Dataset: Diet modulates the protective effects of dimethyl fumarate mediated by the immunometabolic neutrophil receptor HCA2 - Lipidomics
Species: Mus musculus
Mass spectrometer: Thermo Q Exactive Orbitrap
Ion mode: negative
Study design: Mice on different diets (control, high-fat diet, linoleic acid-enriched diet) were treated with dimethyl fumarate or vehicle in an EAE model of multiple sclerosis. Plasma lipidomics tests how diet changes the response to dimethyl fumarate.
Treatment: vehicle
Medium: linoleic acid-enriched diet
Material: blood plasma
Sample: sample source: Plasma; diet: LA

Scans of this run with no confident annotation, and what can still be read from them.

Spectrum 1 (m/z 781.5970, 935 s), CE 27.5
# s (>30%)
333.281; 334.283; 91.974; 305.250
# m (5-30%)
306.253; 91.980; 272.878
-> Likely the lipid PE O-40:4 (C45H84NO7P, [M-H]-). The selected precursor is its M+1 isotope peak.

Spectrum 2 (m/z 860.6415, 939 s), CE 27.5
# s (>30%)
800.673; 168.044 [C4H11NO4P-]
# m (5-30%)
281.249 [C18H33O2-]; 309.281 [C20H37O2-]; 91.975; 78.959 [O3P-]; 311.296 [C20H39O2-]; 89.025 [C3H5O3-]; 283.266 [C18H35O2-]; 88.968
-> Ion formula probably C47H91NO10P-. The spectrum may be mixed.

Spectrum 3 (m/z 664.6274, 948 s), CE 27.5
# s (>30%)
408.385 [C26H50NO2-]; 420.385 [C27H50NO2-]; 267.233 [C17H31O2-]; 365.343 [C24H45O2-]; 664.623 [precursor]
# m (5-30%)
364.359 [C24H46NO-]; 406.370 [C26H48NO2-]; 628.605 [C42H78NO2-]; 255.233 [C16H31O2-]; 390.374 [C26H48NO-]
-> A weak lead: Cer 42:1;O3, C42H83NO4, [M-H]-.

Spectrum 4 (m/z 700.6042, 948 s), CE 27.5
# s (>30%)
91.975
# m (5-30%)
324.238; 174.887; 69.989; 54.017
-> Composition C42H83ClNO4-; not identified further. Another ion of the same compound would help confirm this. Some main peaks are unassigned, so the spectrum may be mixed.

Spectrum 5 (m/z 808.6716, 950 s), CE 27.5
# s (>30%)
91.978; 89.025 [C3H5O3-]; 59.014 [C2H3O2-]; 359.295 [C24H39O2-]; 646.617 [C42H80NO3-]; 333.280 [C22H37O2-]; 71.014 [C3H3O2-]; 305.247 [C20H33O2-]; 392.388 [C26H50NO-]; 119.037 [C4H7O4-]
-> Ion formula probably C48H90NO8-. Another ion of the same compound would help confirm this.

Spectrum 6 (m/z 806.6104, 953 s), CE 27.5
# s (>30%)
305.249 [C20H33O2-]; 329.250 [C22H33O2-]; 91.974; 331.265 [C22H35O2-]
# m (5-30%)
619.939; 494.359 [C25H53NO6P-]; 285.261 [C21H33-]; 476.342; 320.329; 76.968
-> Ion C47H85NO7P-, likely [M-H]- of C47H86NO7P; structure open.

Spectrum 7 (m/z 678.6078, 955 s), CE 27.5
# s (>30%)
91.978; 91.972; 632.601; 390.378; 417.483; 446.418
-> Ion formula probably C42H80NO5-. Some main peaks are unassigned, so the spectrum may be mixed.

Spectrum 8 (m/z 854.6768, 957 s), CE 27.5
# s (>30%)
91.976; 646.619 [C42H80NO3-]; 303.234 [C20H31O2-]; 101.026 [C4H5O3-]; 71.014 [C3H3O2-]; 89.025 [C3H5O3-]; 536.420 [C28H58NO8-]; 459.429
# m (5-30%)
433.476 [C31H61-]; 630.460 [C34H64NO9-]
-> Ion formula probably C49H92NO10-.

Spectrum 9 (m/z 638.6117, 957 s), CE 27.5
# s (>30%)
382.370 [C24H48NO2-]; 394.369 [C25H48NO2-]; 267.233 [C17H31O2-]; 339.327 [C22H43O2-]; 638.610 [precursor]
# m (5-30%)
338.343 [C22H44NO-]; 380.354 [C24H46NO2-]; 364.358 [C24H46NO-]; 255.233 [C16H31O2-]; 602.587 [C40H76NO2-]
-> Ion formula probably C40H80NO4-. Class: Sphingolipids. Another ion of the same compound would help confirm this.

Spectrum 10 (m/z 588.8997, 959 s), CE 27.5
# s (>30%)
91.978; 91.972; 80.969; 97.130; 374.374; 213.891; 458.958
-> Reads as inorganic or metal-containing ion.

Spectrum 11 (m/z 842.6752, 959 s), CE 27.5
# s (>30%)
634.615 [C41H80NO3-]; 119.037 [C4H7O4-]; 89.025 [C3H5O3-]; 101.026 [C4H5O3-]; 59.014 [C2H3O2-]; 91.973; 91.979; 71.014 [C3H3O2-]; 113.026 [C5H5O3-]
# m (5-30%)
458.734
-> Ion formula probably C48H92NO10-.

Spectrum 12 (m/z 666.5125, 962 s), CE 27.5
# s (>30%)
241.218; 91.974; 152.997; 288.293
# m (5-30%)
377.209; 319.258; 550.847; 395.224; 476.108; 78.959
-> Tentative formulas, best first: C35H73NO8P- (82% of fragment height).

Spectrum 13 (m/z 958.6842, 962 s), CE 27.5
# s (>30%)
112.987; 91.974
# m (5-30%)
909.031; 911.526; 89.025 [C3H5O3-]; 844.682 [C46H95NNaO10-]; 372.375; 360.058; 391.452
-> Ion formula probably C50H97NNaO14-. Another ion of the same compound would help confirm this.

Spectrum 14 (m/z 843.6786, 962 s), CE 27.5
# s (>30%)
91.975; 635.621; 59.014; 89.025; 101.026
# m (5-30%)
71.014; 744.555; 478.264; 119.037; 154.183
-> Ion formula probably C48H92NO10-. The selected precursor is its M+1 isotope peak.

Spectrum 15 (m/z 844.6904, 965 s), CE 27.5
# s (>30%)
438.396 [C27H52NO3-]; 89.025 [C3H5O3-]; 59.014 [C2H3O2-]; 101.026 [C4H5O3-]; 71.014 [C3H3O2-]; 119.036 [C4H7O4-]
# m (5-30%)
91.977; 113.026; 337.349 [C23H45O-]; 383.354 [C24H47O3-]
-> Ion C48H94NO10-, likely [M-H]- of C48H95NO10; structure open.

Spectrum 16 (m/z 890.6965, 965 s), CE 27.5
# s (>30%)
91.975; 438.397 [C27H52NO3-]; 89.025 [C3H5O3-]
# m (5-30%)
838.250; 71.014 [C3H3O2-]; 101.026 [C4H5O3-]; 70.097; 192.893; 275.001; 66.010
-> Ion formula probably C49H96NO12-. A better scan would help confirm this.

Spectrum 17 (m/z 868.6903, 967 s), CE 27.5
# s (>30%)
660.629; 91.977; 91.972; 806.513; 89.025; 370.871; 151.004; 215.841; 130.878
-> Ion formula probably C50H94NO10-. Some main peaks are unassigned, so the spectrum may be mixed.

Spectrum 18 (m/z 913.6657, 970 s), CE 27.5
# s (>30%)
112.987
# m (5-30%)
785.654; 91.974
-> Ion formula probably C48H95N2NaO10P-. Another ion of the same compound would help confirm this.

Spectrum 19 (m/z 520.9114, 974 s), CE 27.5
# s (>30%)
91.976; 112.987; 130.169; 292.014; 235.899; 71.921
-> Reads as inorganic or metal-containing ion.

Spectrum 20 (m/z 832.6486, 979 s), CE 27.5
# s (>30%)
281.249 [C18H33O2-]; 303.233 [C20H31O2-]; 91.974
# m (5-30%)
283.264 [C18H35O2-]; 91.980; 294.694; 485.151; 71.036
-> Likely the lipid HexCer 41:1;O2 (C47H91NO8, [M+Cl]-). Another ion of the same compound would help confirm this.

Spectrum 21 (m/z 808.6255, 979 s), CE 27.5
# s (>30%)
331.265 [C22H35O2-]
# m (5-30%)
91.974; 305.249 [C20H33O2-]; 359.298 [C24H39O2-]; 494.361 [C25H53NO6P-]; 210.971; 209.198; 767.175; 201.039; 136.091
-> A weak lead: PE O-42:4, C47H88NO7P, [M-H]-.

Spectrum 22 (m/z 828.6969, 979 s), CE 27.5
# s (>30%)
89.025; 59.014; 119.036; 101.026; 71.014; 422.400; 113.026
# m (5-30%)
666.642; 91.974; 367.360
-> Neutral losses: C6H10O5 to 666.642. Fragments with one fitting formula: 113.026 C5H5O3-, 71.014 C3H3O2-, 59.014 C2H3O2-. Commonly read as 113.026 (hexuronic acid or hexose fragment), though other structures fit.

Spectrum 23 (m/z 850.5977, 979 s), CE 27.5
# s (>30%)
305.249 [C20H33O2-]
# m (5-30%)
91.973; 91.979; 494.367; 782.604; 761.623; 188.962; 426.975; 68.941; 65.093
-> A weak lead: PS O-42:5, C48H86NO9P, [M-H]-.

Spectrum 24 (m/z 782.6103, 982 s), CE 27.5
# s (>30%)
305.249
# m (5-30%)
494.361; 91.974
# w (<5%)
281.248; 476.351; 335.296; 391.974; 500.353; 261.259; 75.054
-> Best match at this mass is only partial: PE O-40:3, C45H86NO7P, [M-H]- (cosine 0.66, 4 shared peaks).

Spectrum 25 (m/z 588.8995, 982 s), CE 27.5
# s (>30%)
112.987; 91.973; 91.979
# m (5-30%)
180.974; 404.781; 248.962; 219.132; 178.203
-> Reads as inorganic or metal-containing ion.

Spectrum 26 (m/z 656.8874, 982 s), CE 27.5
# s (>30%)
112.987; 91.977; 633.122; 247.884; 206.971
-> Reads as inorganic or metal-containing ion.

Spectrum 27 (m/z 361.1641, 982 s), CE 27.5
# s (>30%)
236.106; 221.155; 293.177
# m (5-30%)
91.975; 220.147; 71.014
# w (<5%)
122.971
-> Tentative formulas, best first: C20H25O6- (95% of fragment height). The first would be C20H26O6 as [M-H]-. If C20H25O6-: assigned ions: 221.155 C14H21O2-, 71.014 C3H3O2-.

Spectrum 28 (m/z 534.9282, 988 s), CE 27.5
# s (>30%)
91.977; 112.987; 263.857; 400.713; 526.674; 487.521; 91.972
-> Reads as inorganic or metal-containing ion.

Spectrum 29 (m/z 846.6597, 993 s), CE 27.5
# s (>30%)
281.249 [C18H33O2-]; 786.654
# m (5-30%)
91.974; 168.044 [C4H11NO4P-]; 309.281 [C20H37O2-]
# w (<5%)
522.393 [C27H57NO6P-]; 737.149; 636.168; 164.964; 512.718
-> A weak lead: PC O-38:1, C46H92NO7P, [M+HCOO]-.

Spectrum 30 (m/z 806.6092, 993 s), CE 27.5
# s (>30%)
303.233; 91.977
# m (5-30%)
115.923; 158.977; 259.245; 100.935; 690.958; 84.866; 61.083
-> Ion formula probably C47H85NO7P-. A better scan would help confirm this. Some main peaks are unassigned, so the spectrum may be mixed.

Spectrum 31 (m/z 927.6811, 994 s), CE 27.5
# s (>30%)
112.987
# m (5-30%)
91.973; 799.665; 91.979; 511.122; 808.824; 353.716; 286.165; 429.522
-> Ion formula probably C49H97N2NaO10P-. Another ion of the same compound would help confirm this.

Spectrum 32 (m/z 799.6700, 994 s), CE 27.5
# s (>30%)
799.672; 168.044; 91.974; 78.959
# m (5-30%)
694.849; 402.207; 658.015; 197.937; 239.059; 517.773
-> Ion formula probably C46H92N2O6P-. A better scan would help confirm this.

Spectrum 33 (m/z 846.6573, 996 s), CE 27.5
# s (>30%)
281.248 [C18H33O2-]; 787.665; 282.253; 91.975; 168.045
# m (5-30%)
78.960 [O3P-]; 504.390; 341.082; 533.195; 303.198 [C19H27O3-]
-> A weak lead: PC O-38:1, C46H92NO7P, [M+HCOO]-. A better scan would help confirm this.

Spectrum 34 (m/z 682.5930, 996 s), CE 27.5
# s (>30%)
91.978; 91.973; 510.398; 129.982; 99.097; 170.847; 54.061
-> Reads as inorganic or metal-containing ion.
